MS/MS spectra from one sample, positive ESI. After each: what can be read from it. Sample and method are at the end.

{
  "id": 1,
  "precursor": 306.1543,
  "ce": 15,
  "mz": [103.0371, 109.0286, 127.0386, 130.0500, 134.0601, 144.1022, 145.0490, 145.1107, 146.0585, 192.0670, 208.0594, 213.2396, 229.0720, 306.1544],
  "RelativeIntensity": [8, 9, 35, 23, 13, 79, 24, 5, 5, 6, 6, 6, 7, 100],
  "assignment": ["", "C6H5O2+ loss of C7H19NO5", "C6H7O3+ loss of C7H17NO4", "C5H8NO3+ loss of C8H16O4", "C8H8NO+ loss of C5H16O6", "C7H14NO2+ loss of C6H10O5", "C6H9O4+ loss of C7H15NO3", "", "", "", "C10H10NO4+ loss of C3H14O3", "", "C10H13O6+ loss of C3H11NO", "C13H24NO7+ precursor"]
}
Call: Tentatively the lipid CAR 6:1;O3 (C13H23NO7, [M+H]+). tR 10.9 min.

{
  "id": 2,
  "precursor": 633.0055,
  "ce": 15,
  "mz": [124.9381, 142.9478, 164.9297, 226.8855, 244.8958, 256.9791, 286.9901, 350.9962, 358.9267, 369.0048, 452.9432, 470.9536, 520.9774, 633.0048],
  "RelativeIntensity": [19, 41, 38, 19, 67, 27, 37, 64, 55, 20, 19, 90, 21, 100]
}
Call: Likely inorganic or metal-containing ion. tR 11.3 min.

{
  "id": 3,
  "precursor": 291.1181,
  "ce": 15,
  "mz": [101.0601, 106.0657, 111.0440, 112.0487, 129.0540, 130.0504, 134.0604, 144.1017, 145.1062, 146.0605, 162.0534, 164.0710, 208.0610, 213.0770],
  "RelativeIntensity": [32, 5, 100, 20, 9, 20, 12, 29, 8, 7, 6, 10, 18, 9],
  "assignment": ["C5H9O2+ loss of C6H10N2O5", "C7H8N+ loss of C4H11NO7", "C6H7O2+ loss of C5H12N2O5", "", "C6H9O3+ loss of C5H10N2O4", "C5H8NO3+ loss of C6H11NO4", "C8H8NO+ loss of C3H11NO6", "C7H14NO2+ loss of C4H5NO5", "", "C9H8NO+ loss of C2H11NO6", "", "C9H10NO2+ loss of C2H9NO5", "C10H10NO4+ loss of CH9NO3", "C10H13O5+ loss of CH6N2O2"]
}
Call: Tentative composition C11H19N2O7+. This ion alone may not settle the call. tR 10.5 min.

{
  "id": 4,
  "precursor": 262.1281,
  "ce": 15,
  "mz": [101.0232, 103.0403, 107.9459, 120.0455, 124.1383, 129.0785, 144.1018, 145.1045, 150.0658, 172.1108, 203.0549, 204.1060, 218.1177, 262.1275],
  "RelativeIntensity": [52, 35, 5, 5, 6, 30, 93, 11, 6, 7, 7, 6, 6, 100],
  "assignment": ["C4H5O3+ loss of C7H15NO3", "", "", "", "", "", "C7H14NO2+ loss of C4H6O4", "", "", "", "C8H11O6+ loss of C3H9N", "", "", "C11H20NO6+ precursor"]
}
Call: Tentative composition C11H20NO6+. tR 10.7 min.

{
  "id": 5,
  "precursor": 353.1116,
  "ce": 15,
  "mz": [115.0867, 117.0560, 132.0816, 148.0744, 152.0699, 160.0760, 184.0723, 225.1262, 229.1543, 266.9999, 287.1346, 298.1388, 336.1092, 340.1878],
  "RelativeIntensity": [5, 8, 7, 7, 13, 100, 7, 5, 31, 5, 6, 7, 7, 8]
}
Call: Low-mass fragments fit 132.0816 C9H10N+, 115.0867 C5H11N2O+. tR 11.0 min.

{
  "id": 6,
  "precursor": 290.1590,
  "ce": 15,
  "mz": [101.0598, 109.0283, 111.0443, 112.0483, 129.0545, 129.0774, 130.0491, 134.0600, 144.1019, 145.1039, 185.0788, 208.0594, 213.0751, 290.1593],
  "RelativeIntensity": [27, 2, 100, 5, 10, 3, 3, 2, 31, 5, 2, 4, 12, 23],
  "assignment": ["C5H9O2+ loss of C8H15NO4", "", "C6H7O2+ loss of C7H17NO4", "", "C6H9O3+ loss of C7H15NO3", "", "", "", "C7H14NO2+ loss of C6H10O4", "", "", "", "C10H13O5+ loss of C3H11NO", "C13H24NO6+ precursor"]
}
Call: Likely the lipid CAR 6:1;O2 (C13H23NO6, [M+H]+). tR 10.6 min.

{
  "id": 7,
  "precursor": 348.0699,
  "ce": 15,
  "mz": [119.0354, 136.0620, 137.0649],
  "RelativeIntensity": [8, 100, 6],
  "assignment": ["C5H3N4+", "C5H6N5+", ""]
}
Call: [M+H]+ of C10H14N5O7P; probably adenosine 5'-monophosphate, Nc1ncnc2c1ncn2C1OC(COP(=O)(O)O)C(O)C1O or a near isomer. tR 10.9 min.
Candidates for C10H14N5O7P [M+H]+, with the chance of each: adenosine 5'-monophosphate, Nc1ncnc2c1ncn2C1OC(COP(=O)(O)O)C(O)C1O 0.30; 3'-AMP, Nc1ncnc2c1ncn2C1OC(CO)C(OP(=O)(O)O)C1O 0.05; 2'-Adenylic acid, Nc1ncnc2c1ncn2C1OC(CO)C(O)C1OP(=O)(O)O 0.04; something else 0.61

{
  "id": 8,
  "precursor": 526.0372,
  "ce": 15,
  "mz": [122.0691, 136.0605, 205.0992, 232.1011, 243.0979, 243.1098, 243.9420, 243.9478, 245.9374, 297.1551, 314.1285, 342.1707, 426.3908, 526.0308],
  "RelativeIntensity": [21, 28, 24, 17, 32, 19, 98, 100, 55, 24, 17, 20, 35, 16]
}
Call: Likely inorganic or metal-containing ion. This scan alone may not settle the call. tR 10.8 min.

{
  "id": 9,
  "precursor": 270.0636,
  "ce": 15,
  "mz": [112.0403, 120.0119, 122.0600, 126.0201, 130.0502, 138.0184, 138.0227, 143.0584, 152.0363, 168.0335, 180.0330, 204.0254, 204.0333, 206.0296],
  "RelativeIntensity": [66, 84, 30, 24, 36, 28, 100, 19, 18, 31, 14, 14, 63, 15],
  "assignment": ["C5H6NO2+ loss of C3H10O5S", "C3H6NO2S+ loss of C5H10O5", "C7H8NO+ loss of CH8O6S", "", "C5H8NO3+ loss of C3H8O4S", "C6H4NO3+ loss of C2H12O4S", "C3H8NO3S+ loss of C5H8O4", "", "", "C4H10NO4S+ loss of C4H6O3", "C5H10NO4S+ loss of C3H6O3", "", "C7H10NO4S+ loss of CH6O3", "C6H8NO7+ loss of C2H8S"]
}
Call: The ion is C8H16NO7S+. This scan alone may not settle the call. tR 10.7 min.
Candidates for C8H17NO8S [M+H-H2O]+, with the chance of each: O=C(CNCCS(=O)(=O)O)C(O)C(O)C(O)CO 0.34; something else 0.66

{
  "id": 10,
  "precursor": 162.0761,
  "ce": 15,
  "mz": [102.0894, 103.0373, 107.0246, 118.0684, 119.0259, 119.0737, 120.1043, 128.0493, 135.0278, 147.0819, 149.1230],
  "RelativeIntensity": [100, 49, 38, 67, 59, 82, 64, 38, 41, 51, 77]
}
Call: Tentative composition C6H12NO4+. This scan alone may not settle the call. Much of the strong signal is not assigned to this ion. tR 11.0 min.

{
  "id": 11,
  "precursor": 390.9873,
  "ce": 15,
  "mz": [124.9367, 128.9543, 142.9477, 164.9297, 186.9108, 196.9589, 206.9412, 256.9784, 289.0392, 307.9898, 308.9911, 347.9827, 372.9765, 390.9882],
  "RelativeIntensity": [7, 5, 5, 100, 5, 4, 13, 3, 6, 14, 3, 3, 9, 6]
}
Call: Likely inorganic or metal-containing ion. tR 11.4 min.

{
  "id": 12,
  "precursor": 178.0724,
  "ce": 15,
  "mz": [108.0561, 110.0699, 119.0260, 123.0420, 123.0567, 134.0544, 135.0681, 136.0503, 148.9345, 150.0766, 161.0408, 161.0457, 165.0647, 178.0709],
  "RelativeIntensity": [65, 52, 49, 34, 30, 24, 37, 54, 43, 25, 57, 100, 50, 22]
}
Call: Tentative composition C7H8N5O+. This scan alone may not settle the call. tR 11.1 min.

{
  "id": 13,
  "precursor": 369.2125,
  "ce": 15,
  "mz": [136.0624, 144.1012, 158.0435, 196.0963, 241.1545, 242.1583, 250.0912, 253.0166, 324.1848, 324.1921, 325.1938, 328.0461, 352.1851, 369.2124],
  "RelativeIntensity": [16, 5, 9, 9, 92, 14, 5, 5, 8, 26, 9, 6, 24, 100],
  "assignment": ["C7H8N2O+•", "C7H14NO2+", "", "C10H14NO3+ loss of C7H15N3O2", "C12H21N2O3+ loss of C5H8N2O2", "", "", "", "", "C16H26N3O4+ loss of CH3NO", "", "", "C17H26N3O5+ loss of NH3", "C17H29N4O5+ precursor"]
}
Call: Tentative composition C17H29N4O5+. This scan alone may not settle the call. tR 11.1 min.

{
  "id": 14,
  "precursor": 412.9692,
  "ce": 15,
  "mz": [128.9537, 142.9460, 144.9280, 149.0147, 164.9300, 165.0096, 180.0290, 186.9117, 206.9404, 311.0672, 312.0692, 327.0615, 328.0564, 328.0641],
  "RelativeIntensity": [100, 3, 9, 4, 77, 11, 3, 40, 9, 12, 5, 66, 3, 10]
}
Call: Likely inorganic or metal-containing ion. tR 11.4 min.

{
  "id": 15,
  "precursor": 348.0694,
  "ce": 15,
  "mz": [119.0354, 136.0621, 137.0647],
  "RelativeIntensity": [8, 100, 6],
  "assignment": ["C5H3N4+", "C5H6N5+", ""]
}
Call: [M+H]+ of C10H14N5O7P; probably adenosine 5'-monophosphate, Nc1ncnc2c1ncn2C1OC(COP(=O)(O)O)C(O)C1O or a near isomer. tR 11.1 min.
Candidates for C10H14N5O7P [M+H]+, with the chance of each: adenosine 5'-monophosphate, Nc1ncnc2c1ncn2C1OC(COP(=O)(O)O)C(O)C1O 0.30; 3'-AMP, Nc1ncnc2c1ncn2C1OC(CO)C(OP(=O)(O)O)C1O 0.05; 2'-Adenylic acid, Nc1ncnc2c1ncn2C1OC(CO)C(O)C1OP(=O)(O)O 0.04; something else 0.61

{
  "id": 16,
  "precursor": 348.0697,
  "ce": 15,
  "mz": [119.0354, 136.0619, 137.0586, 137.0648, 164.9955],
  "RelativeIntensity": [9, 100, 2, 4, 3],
  "assignment": ["C5H3N4+", "C5H6N5+", "", "", ""]
}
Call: [M+H]+ of C10H14N5O7P; probably adenosine 5'-monophosphate, Nc1ncnc2c1ncn2C1OC(COP(=O)(O)O)C(O)C1O or a near isomer. tR 10.6 min.
Candidates for C10H14N5O7P [M+H]+, with the chance of each: adenosine 5'-monophosphate, Nc1ncnc2c1ncn2C1OC(COP(=O)(O)O)C(O)C1O 0.30; 3'-AMP, Nc1ncnc2c1ncn2C1OC(CO)C(OP(=O)(O)O)C1O 0.05; 2'-Adenylic acid, Nc1ncnc2c1ncn2C1OC(CO)C(O)C1OP(=O)(O)O 0.04; something else 0.61

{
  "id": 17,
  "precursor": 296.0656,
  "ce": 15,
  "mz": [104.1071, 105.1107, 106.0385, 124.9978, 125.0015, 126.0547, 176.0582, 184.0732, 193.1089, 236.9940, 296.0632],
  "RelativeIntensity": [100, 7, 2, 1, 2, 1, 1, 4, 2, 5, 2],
  "assignment": ["C5H14NO+ loss of C3H6KO5P", "", "", "", "", "", "", "", "", "C5H11KO6P+ loss of C3H9N", "C8H20KNO6P+ precursor"]
}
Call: [M+K]+ of C8H20NO6P; best candidate, uncertain: Glycero-3-phosphocholine, C[N+](C)(C)CCOP(=O)([O-])OCC(O)CO. Likely class: Glycerophospholipids. tR 10.8 min.
Candidates for C8H20NO6P [M+K]+, with the chance of each: Glycero-3-phosphocholine, C[N+](C)(C)CCOP(=O)([O-])OCC(O)CO 0.65; something else 0.35

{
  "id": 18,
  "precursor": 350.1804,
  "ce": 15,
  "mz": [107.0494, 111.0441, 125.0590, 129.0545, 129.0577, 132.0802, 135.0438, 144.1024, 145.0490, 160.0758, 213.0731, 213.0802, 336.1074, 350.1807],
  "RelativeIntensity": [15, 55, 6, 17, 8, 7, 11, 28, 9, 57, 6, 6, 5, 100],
  "assignment": ["C7H7O+", "C6H7O2+", "C7H9O2+", "C6H9O3+", "C9H7N+•", "C9H10N+", "C8H7O2+", "C7H14NO2+", "C6H9O4+", "C10H10NO+ loss of C5H18O7", "", "", "", "C15H28NO8+ precursor"]
}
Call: Tentatively the lipid CAR 8:1;O4 (C15H27NO8, [M+H]+). tR 11.1 min.

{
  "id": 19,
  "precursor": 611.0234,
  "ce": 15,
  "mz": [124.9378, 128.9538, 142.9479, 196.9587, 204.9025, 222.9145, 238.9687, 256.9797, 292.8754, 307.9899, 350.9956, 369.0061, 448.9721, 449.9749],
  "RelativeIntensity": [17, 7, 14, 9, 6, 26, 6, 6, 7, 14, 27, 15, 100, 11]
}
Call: Likely inorganic or metal-containing ion. tR 11.3 min.

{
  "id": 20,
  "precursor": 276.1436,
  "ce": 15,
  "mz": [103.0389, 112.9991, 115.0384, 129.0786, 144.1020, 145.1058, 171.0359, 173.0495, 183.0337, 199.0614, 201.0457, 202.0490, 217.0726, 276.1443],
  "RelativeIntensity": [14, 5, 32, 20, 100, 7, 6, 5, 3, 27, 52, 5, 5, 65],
  "assignment": ["C4H7O3+ loss of C8H15NO3", "", "C5H7O3+ loss of C7H15NO3", "", "C7H14NO2+ loss of C5H8O4", "", "", "", "", "", "", "", "", "C12H22NO6+ precursor"]
}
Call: Tentatively the lipid CAR 5:1;O2 (C12H21NO6, [M+H]+). tR 10.7 min.

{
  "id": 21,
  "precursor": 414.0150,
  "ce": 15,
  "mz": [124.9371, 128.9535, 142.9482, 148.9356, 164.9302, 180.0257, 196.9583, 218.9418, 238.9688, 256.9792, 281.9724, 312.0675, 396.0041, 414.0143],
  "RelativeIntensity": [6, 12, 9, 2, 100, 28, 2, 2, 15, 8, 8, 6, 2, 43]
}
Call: Likely inorganic or metal-containing ion. tR 11.2 min.

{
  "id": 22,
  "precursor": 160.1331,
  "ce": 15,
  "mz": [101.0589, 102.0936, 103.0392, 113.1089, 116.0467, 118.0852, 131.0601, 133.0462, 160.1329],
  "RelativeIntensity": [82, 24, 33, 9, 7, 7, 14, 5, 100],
  "assignment": ["C5H9O2+ loss of C3H9N", "", "", "", "", "", "", "", "C8H18NO2+ precursor"]
}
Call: Tentative composition C8H18NO2+. This scan alone may not settle the call. tR 10.6 min.
Candidates for C8H18NO2 [M]+, with the chance of each: methacholine, CC(=O)OC(C)C[N+](C)(C)C 0.18; something else 0.82

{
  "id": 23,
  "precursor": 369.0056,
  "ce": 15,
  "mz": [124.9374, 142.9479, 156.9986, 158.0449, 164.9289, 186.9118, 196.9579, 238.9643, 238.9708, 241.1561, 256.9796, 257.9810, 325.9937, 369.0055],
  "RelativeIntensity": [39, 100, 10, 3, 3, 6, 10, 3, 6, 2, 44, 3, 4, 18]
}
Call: Likely inorganic or metal-containing ion. tR 11.4 min.

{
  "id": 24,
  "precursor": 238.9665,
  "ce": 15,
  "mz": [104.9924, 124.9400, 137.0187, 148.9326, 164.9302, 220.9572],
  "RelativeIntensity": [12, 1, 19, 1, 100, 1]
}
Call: Likely inorganic or metal-containing ion. tR 11.3 min.

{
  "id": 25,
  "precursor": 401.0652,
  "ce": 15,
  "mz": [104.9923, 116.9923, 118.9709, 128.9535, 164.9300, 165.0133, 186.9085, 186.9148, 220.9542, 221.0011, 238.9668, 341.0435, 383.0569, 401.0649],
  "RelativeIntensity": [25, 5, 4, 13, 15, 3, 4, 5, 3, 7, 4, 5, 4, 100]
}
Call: Likely inorganic or metal-containing ion. This scan alone may not settle the call. tR 11.4 min.

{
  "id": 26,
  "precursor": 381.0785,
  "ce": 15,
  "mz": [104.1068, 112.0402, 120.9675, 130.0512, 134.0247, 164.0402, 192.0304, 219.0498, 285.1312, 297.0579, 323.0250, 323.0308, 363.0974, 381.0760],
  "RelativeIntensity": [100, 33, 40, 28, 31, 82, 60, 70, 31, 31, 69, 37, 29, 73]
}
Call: Likely inorganic or metal-containing ion. This scan alone may not settle the call. tR 11.1 min.

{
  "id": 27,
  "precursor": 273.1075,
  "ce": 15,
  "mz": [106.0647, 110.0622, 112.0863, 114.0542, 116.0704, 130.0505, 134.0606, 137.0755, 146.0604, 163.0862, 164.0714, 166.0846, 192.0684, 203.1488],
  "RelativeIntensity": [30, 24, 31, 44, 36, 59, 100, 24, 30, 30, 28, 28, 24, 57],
  "assignment": ["C7H8N+ loss of C4H9NO6", "", "", "C5H8NO2+ loss of C6H9NO4", "C5H10NO2+ loss of C6H7NO4", "C5H8NO3+ loss of C6H9NO3", "C8H8NO+ loss of C3H9NO5", "", "C9H8NO+ loss of C2H9NO5", "C9H11N2O+ loss of C2H6O5", "C9H10NO2+ loss of C2H7NO4", "", "", ""]
}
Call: Tentative composition C11H17N2O6+. This scan alone may not settle the call. tR 10.5 min.

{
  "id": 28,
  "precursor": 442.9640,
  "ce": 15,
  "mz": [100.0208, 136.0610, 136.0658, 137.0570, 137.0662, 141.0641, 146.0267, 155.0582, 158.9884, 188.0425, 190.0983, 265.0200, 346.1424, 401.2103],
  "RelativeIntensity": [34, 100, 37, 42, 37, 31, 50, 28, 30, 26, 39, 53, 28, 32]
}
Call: Tentative composition C9H14KN2O12P2+. This scan alone may not settle the call. tR 10.9 min.

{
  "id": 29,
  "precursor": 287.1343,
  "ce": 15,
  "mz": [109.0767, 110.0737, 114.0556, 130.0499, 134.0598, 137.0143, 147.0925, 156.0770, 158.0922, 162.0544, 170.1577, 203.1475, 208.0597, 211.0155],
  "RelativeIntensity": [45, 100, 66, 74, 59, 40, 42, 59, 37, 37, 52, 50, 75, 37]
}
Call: Losses from the precursor: C5H7NO3 to 158.0922. Low-mass fragments fit 158.0922 C6H12N3O2+, 130.0499 C5H8NO3+, 114.0556 C5H8NO2+, 109.0767 C6H9N2+. tR 11.0 min.

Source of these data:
MS platform: Waters SYNAPT G2-S
